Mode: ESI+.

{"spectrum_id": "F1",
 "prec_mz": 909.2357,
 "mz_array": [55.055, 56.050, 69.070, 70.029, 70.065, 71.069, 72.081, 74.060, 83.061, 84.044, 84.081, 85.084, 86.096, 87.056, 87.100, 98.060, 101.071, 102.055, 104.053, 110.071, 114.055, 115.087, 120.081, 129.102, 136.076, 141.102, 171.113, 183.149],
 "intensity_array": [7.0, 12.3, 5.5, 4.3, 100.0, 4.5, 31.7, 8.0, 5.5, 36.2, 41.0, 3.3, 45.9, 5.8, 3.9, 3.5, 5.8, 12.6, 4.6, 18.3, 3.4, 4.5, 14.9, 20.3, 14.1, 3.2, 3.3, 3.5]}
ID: Fragments with one fitting formula: 136.076 C8H10NO+, 110.071 C5H8N3+, 102.055 C4H8NO2+, 101.071 C4H9N2O+, 87.056 C3H7N2O+, 86.096 C5H12N+, 84.081 C5H10N+, 84.044 C4H6NO+, 83.061 C4H7N2+, 74.060 C3H8NO+, 72.081 C4H10N+, 70.065 C4H8N+, 69.070 C5H9+, 56.050 C3H6N+, 55.055 C4H7+. Formula: undetermined. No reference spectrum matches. tR 4.7 min.

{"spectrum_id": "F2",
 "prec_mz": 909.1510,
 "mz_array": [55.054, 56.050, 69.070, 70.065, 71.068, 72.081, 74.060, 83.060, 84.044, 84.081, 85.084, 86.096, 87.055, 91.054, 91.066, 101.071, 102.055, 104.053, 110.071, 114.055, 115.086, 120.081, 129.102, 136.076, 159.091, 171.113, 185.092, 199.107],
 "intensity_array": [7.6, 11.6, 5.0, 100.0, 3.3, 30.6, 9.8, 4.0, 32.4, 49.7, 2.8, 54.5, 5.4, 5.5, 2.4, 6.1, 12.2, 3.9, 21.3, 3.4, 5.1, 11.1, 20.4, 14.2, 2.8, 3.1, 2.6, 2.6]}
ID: Fragments with one fitting formula: 136.076 C8H10NO+, 115.086 C5H11N2O+, 110.071 C5H8N3+, 102.055 C4H8NO2+, 101.071 C4H9N2O+, 91.054 C7H7+, 87.055 C3H7N2O+, 86.096 C5H12N+, 84.081 C5H10N+, 84.044 C4H6NO+, 74.060 C3H8NO+, 72.081 C4H10N+, 70.065 C4H8N+, 56.050 C3H6N+, 55.054 C4H7+. Formula: undetermined. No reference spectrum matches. tR 4.7 min.

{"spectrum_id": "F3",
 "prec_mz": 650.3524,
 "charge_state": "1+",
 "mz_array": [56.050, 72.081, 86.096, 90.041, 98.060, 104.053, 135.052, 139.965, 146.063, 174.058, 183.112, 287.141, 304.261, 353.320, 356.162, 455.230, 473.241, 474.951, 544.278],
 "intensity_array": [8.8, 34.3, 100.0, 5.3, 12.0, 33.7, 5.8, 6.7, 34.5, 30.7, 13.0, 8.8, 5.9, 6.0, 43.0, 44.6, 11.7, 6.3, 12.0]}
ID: C27H52N7O9S+; most likely C27H48N6O9S as [M+NH4]+. No structure assigned. Estimated probability 0.80. tR 4.8 min.
Possible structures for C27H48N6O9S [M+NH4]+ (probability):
- 0.14 CSCCC(NC(C)=O)C(=O)NC(CC(C)C)C(=O)NC(CO)C(=O)NC(C(=O)NC(C)C(=O)NC(C)C(=O)O)C(C)C (in silico)
- 0.86 none of these
Peak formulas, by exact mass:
- 544.278 C24H42N5O7S+
- 356.162 C20H18N7+
- 183.112 C9H15N2O2+
- 174.058 C7H12NO2S+
- 146.063 C6H12NOS+
- 139.965 CH2NO5S+
- 104.053 C4H10NS+
- 98.060 C5H8NO+
- 86.096 C5H12N+
- 72.081 C4H10N+
- 56.050 C3H6N+

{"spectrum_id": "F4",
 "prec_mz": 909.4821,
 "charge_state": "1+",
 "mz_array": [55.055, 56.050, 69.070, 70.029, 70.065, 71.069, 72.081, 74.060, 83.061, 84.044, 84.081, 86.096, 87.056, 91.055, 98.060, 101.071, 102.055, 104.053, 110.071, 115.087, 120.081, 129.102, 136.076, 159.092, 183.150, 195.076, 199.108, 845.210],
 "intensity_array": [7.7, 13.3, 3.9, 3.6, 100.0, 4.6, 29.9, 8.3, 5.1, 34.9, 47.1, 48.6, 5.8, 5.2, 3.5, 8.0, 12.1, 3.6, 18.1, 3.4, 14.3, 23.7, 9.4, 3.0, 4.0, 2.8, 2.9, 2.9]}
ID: Fragments with one fitting formula: 136.076 C8H10NO+, 110.071 C5H8N3+, 102.055 C4H8NO2+, 101.071 C4H9N2O+, 91.055 C7H7+, 87.056 C3H7N2O+, 86.096 C5H12N+, 84.081 C5H10N+, 84.044 C4H6NO+, 83.061 C4H7N2+, 74.060 C3H8NO+, 72.081 C4H10N+, 70.065 C4H8N+, 56.050 C3H6N+, 55.055 C4H7+. Formula: undetermined. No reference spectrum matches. tR 4.8 min.

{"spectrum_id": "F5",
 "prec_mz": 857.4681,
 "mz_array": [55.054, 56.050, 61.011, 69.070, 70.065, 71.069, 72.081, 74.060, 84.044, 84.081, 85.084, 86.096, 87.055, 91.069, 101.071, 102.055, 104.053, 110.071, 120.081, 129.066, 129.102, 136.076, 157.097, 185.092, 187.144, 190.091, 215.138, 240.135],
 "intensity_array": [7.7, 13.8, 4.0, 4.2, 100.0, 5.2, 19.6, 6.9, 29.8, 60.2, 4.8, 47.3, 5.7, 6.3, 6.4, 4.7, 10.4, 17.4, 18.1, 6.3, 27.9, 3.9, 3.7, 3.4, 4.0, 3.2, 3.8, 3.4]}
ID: Fragments with one fitting formula: 129.066 C5H9N2O2+, 110.071 C5H8N3+, 101.071 C4H9N2O+, 87.055 C3H7N2O+, 86.096 C5H12N+, 84.081 C5H10N+, 84.044 C4H6NO+, 74.060 C3H8NO+, 72.081 C4H10N+, 70.065 C4H8N+, 56.050 C3H6N+, 55.054 C4H7+. Formula: undetermined. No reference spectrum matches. tR 4.8 min.

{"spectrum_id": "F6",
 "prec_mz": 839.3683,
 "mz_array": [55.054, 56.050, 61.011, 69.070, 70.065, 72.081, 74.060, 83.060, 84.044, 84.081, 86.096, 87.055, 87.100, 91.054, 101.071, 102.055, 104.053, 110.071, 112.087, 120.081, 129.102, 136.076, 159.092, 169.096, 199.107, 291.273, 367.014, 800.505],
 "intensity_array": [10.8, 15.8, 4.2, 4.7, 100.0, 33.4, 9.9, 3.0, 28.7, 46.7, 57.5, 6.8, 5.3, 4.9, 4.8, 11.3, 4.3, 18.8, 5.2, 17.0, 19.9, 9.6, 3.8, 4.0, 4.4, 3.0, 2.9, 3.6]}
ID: Fragments with one fitting formula: 136.076 C8H10NO+, 112.087 C5H10N3+, 110.071 C5H8N3+, 102.055 C4H8NO2+, 87.055 C3H7N2O+, 86.096 C5H12N+, 84.081 C5H10N+, 84.044 C4H6NO+, 74.060 C3H8NO+, 72.081 C4H10N+, 70.065 C4H8N+, 56.050 C3H6N+, 55.054 C4H7+. Formula: undetermined. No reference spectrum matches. tR 4.8 min.

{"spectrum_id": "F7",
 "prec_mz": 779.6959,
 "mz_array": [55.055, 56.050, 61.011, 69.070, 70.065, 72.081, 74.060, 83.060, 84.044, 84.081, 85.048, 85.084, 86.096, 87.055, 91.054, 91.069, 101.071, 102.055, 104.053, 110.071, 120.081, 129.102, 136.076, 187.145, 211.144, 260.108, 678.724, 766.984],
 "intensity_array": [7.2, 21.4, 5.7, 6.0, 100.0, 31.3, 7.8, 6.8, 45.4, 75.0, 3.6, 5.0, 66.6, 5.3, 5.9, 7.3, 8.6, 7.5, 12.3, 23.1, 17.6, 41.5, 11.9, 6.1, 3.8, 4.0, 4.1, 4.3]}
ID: Fragments with one fitting formula: 136.076 C8H10NO+, 110.071 C5H8N3+, 102.055 C4H8NO2+, 101.071 C4H9N2O+, 91.054 C7H7+, 87.055 C3H7N2O+, 86.096 C5H12N+, 84.081 C5H10N+, 84.044 C4H6NO+, 83.060 C4H7N2+, 74.060 C3H8NO+, 72.081 C4H10N+, 70.065 C4H8N+, 69.070 C5H9+, 56.050 C3H6N+, 55.055 C4H7+. Formula: undetermined. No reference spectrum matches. tR 4.8 min.

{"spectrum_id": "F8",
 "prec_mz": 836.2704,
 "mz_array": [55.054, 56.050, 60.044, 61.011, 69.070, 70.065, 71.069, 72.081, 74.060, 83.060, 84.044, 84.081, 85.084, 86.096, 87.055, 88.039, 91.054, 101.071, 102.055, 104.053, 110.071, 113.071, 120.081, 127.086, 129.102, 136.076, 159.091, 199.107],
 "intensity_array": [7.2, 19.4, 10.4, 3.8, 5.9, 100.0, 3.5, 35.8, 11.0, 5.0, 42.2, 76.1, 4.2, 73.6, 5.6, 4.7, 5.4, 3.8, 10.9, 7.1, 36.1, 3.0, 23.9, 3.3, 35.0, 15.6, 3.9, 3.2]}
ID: Fragments with one fitting formula: 136.076 C8H10NO+, 110.071 C5H8N3+, 102.055 C4H8NO2+, 91.054 C7H7+, 87.055 C3H7N2O+, 86.096 C5H12N+, 84.081 C5H10N+, 84.044 C4H6NO+, 74.060 C3H8NO+, 72.081 C4H10N+, 70.065 C4H8N+, 69.070 C5H9+, 60.044 C2H6NO+, 56.050 C3H6N+, 55.054 C4H7+. Formula: undetermined. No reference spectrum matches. tR 4.8 min.

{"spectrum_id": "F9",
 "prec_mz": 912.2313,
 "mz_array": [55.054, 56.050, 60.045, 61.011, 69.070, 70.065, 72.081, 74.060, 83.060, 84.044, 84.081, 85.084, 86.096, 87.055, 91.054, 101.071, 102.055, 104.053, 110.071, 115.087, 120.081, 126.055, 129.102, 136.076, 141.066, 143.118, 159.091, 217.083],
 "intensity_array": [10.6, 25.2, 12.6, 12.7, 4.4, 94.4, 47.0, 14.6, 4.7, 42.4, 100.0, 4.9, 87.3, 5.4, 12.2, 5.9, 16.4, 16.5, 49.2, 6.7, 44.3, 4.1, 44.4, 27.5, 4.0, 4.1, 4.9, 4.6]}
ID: Fragments with one fitting formula: 136.076 C8H10NO+, 115.087 C5H11N2O+, 110.071 C5H8N3+, 102.055 C4H8NO2+, 101.071 C4H9N2O+, 91.054 C7H7+, 87.055 C3H7N2O+, 86.096 C5H12N+, 84.081 C5H10N+, 84.044 C4H6NO+, 74.060 C3H8NO+, 72.081 C4H10N+, 70.065 C4H8N+, 60.045 C2H6NO+, 56.050 C3H6N+, 55.054 C4H7+. Formula: undetermined. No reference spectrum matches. tR 4.8 min.

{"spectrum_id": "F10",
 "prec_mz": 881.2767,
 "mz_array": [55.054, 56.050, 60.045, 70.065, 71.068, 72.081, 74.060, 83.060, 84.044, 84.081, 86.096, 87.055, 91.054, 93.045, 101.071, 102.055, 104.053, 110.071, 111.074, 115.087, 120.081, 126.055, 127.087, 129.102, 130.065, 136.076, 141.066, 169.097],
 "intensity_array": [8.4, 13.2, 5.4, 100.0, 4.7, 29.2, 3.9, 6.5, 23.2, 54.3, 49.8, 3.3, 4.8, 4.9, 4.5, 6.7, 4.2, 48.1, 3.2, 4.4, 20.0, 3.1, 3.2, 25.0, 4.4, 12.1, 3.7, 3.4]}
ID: Fragments with one fitting formula: 136.076 C8H10NO+, 110.071 C5H8N3+, 102.055 C4H8NO2+, 86.096 C5H12N+, 84.081 C5H10N+, 84.044 C4H6NO+, 83.060 C4H7N2+, 72.081 C4H10N+, 70.065 C4H8N+, 60.045 C2H6NO+, 56.050 C3H6N+, 55.054 C4H7+. Formula: undetermined. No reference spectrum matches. tR 4.8 min.

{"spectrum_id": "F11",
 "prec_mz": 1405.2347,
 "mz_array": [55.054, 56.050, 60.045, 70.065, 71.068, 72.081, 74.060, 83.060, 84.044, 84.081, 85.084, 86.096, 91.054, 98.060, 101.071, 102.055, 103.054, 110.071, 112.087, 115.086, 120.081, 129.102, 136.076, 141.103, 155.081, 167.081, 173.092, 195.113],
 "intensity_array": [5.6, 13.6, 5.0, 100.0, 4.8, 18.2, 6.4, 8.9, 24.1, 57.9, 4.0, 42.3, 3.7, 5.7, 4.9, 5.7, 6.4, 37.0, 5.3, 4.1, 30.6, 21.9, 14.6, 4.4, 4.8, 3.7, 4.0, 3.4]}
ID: Fragments with one fitting formula: 136.076 C8H10NO+, 112.087 C5H10N3+, 110.071 C5H8N3+, 103.054 C8H7+, 102.055 C4H8NO2+, 98.060 C5H8NO+, 86.096 C5H12N+, 84.081 C5H10N+, 84.044 C4H6NO+, 83.060 C4H7N2+, 74.060 C3H8NO+, 72.081 C4H10N+, 70.065 C4H8N+, 60.045 C2H6NO+, 56.050 C3H6N+, 55.054 C4H7+. Formula: undetermined. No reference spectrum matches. tR 4.8 min.

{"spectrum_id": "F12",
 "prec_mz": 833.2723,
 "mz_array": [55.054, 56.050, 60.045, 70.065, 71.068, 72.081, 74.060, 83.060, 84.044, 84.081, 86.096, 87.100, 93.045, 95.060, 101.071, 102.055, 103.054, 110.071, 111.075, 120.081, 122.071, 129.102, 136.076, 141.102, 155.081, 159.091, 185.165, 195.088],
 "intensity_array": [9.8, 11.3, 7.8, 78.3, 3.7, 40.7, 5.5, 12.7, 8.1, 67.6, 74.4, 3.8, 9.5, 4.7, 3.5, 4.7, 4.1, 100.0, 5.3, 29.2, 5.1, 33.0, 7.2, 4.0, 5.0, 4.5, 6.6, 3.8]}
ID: Fragments with one fitting formula: 136.076 C8H10NO+, 122.071 C6H8N3+, 110.071 C5H8N3+, 93.045 C5H5N2+, 86.096 C5H12N+, 84.081 C5H10N+, 84.044 C4H6NO+, 83.060 C4H7N2+, 74.060 C3H8NO+, 72.081 C4H10N+, 70.065 C4H8N+, 60.045 C2H6NO+, 56.050 C3H6N+, 55.054 C4H7+. Formula: undetermined. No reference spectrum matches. tR 4.8 min.

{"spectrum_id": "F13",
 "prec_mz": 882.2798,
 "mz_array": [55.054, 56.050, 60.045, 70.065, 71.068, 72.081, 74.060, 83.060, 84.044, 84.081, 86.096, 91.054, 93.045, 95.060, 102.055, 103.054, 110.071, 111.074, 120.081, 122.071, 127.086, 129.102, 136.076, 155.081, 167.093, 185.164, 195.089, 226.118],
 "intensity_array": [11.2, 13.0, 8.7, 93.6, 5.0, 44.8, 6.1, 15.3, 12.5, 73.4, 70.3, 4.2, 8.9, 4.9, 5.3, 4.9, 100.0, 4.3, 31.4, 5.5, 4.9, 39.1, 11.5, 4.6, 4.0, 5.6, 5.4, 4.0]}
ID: Fragments with one fitting formula: 136.076 C8H10NO+, 122.071 C6H8N3+, 110.071 C5H8N3+, 102.055 C4H8NO2+, 93.045 C5H5N2+, 86.096 C5H12N+, 84.081 C5H10N+, 84.044 C4H6NO+, 83.060 C4H7N2+, 74.060 C3H8NO+, 72.081 C4H10N+, 70.065 C4H8N+, 60.045 C2H6NO+, 56.050 C3H6N+, 55.054 C4H7+. Formula: undetermined. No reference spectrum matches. tR 4.8 min.

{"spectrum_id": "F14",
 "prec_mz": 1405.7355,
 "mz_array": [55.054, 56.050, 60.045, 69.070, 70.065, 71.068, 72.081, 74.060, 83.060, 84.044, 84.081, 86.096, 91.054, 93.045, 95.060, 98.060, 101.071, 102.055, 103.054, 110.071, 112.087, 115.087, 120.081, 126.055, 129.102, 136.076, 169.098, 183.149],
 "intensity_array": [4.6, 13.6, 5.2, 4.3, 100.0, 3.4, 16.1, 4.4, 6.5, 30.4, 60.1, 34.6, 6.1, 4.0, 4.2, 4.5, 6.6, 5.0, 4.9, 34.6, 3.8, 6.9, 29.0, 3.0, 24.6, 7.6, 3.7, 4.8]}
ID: Ion formula probably C74H97N14O14+. Another ion of the same compound would help confirm this. Estimated probability 0.64. tR 4.8 min.
Peak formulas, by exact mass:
- 183.149 C10H19N2O+
- 136.076 C8H10NO+
- 115.087 C5H11N2O+
- 110.071 C5H8N3+
- 103.054 C8H7+
- 102.055 C4H8NO2+
- 101.071 C4H9N2O+
- 98.060 C5H8NO+
- 95.060 C5H7N2+
- 93.045 C5H5N2+
- 91.054 C7H7+
- 86.096 C5H12N+
- 84.081 C5H10N+
- 84.044 C4H6NO+
- 83.060 C4H7N2+
- 74.060 C3H8NO+
- 72.081 C4H10N+
- 70.065 C4H8N+
- 69.070 C5H9+
- 60.045 C2H6NO+
- 56.050 C3H6N+
- 55.054 C4H7+

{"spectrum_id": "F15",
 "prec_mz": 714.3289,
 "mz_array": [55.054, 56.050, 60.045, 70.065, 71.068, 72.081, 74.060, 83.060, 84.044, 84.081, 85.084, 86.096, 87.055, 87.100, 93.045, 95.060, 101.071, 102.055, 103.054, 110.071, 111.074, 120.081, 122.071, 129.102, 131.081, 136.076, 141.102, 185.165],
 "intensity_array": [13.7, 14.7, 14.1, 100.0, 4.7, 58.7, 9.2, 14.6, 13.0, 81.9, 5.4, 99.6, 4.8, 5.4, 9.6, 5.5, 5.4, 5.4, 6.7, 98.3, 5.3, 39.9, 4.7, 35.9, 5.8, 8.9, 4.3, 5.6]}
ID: Fragments with one fitting formula: 136.076 C8H10NO+, 131.081 C5H11N2O2+, 110.071 C5H8N3+, 103.054 C8H7+, 102.055 C4H8NO2+, 101.071 C4H9N2O+, 95.060 C5H7N2+, 93.045 C5H5N2+, 86.096 C5H12N+, 84.081 C5H10N+, 84.044 C4H6NO+, 83.060 C4H7N2+, 74.060 C3H8NO+, 72.081 C4H10N+, 70.065 C4H8N+, 60.045 C2H6NO+, 56.050 C3H6N+, 55.054 C4H7+. Ranked ion formulas (unconfirmed): C29H52N3O17+ 0.14. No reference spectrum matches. tR 4.8 min.

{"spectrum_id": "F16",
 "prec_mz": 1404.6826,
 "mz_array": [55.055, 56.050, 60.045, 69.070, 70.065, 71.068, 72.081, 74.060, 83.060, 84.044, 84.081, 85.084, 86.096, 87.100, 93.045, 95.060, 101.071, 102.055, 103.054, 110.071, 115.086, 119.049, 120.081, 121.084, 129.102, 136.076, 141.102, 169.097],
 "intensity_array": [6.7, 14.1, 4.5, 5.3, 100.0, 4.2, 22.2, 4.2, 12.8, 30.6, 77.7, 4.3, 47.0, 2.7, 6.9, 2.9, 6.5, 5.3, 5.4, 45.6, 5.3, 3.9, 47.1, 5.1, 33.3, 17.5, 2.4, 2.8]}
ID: Fragments with one fitting formula: 136.076 C8H10NO+, 115.086 C5H11N2O+, 110.071 C5H8N3+, 103.054 C8H7+, 102.055 C4H8NO2+, 101.071 C4H9N2O+, 93.045 C5H5N2+, 86.096 C5H12N+, 84.081 C5H10N+, 84.044 C4H6NO+, 83.060 C4H7N2+, 72.081 C4H10N+, 70.065 C4H8N+, 69.070 C5H9+, 56.050 C3H6N+, 55.055 C4H7+. Formula: undetermined. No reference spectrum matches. tR 4.8 min.

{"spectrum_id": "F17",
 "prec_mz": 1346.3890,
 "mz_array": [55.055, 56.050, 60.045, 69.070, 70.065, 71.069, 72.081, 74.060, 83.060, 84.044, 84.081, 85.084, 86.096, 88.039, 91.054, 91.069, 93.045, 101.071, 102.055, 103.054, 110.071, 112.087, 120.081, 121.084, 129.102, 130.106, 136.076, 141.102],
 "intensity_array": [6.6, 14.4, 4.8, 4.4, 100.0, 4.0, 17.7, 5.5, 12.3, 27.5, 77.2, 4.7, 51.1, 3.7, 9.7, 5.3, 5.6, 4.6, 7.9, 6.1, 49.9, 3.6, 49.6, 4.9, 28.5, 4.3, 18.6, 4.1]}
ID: Fragments with one fitting formula: 136.076 C8H10NO+, 110.071 C5H8N3+, 103.054 C8H7+, 102.055 C4H8NO2+, 93.045 C5H5N2+, 91.054 C7H7+, 86.096 C5H12N+, 84.081 C5H10N+, 84.044 C4H6NO+, 83.060 C4H7N2+, 74.060 C3H8NO+, 72.081 C4H10N+, 70.065 C4H8N+, 56.050 C3H6N+, 55.055 C4H7+. Formula: undetermined. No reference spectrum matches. tR 4.8 min.

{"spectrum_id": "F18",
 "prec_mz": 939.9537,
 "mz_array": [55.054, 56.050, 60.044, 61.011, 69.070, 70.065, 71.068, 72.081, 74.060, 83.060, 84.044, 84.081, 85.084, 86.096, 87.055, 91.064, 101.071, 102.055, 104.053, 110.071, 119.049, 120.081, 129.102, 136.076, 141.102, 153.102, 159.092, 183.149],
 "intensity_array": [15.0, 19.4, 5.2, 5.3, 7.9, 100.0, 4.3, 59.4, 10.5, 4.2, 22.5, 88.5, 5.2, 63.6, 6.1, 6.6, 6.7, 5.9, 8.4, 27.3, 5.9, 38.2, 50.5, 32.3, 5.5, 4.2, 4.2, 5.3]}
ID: Fragments with one fitting formula: 141.102 C7H13N2O+, 136.076 C8H10NO+, 110.071 C5H8N3+, 102.055 C4H8NO2+, 101.071 C4H9N2O+, 87.055 C3H7N2O+, 86.096 C5H12N+, 84.081 C5H10N+, 84.044 C4H6NO+, 74.060 C3H8NO+, 72.081 C4H10N+, 70.065 C4H8N+, 69.070 C5H9+, 60.044 C2H6NO+, 56.050 C3H6N+, 55.054 C4H7+. Formula: undetermined. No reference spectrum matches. tR 4.8 min.

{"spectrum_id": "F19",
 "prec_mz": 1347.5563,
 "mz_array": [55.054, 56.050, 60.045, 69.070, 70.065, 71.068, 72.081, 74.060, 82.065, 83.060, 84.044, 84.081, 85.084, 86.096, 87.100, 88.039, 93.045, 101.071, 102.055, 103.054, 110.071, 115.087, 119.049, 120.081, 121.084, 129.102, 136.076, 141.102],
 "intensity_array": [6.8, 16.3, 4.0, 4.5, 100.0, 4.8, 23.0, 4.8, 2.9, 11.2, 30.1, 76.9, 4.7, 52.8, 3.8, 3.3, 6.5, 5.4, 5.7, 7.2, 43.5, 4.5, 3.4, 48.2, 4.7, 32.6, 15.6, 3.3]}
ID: Fragments with one fitting formula: 136.076 C8H10NO+, 110.071 C5H8N3+, 103.054 C8H7+, 102.055 C4H8NO2+, 101.071 C4H9N2O+, 93.045 C5H5N2+, 86.096 C5H12N+, 84.081 C5H10N+, 84.044 C4H6NO+, 83.060 C4H7N2+, 72.081 C4H10N+, 70.065 C4H8N+, 56.050 C3H6N+, 55.054 C4H7+. Formula: undetermined. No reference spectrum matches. tR 4.8 min.

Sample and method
Organism: Mus musculus
Mass spectrometer: Q Exactive
Preparation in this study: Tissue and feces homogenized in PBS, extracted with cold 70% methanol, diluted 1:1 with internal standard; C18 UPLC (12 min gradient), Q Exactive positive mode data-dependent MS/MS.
Run details: extract: 70% methanol
Project: BAAT knockout mouse metabolome
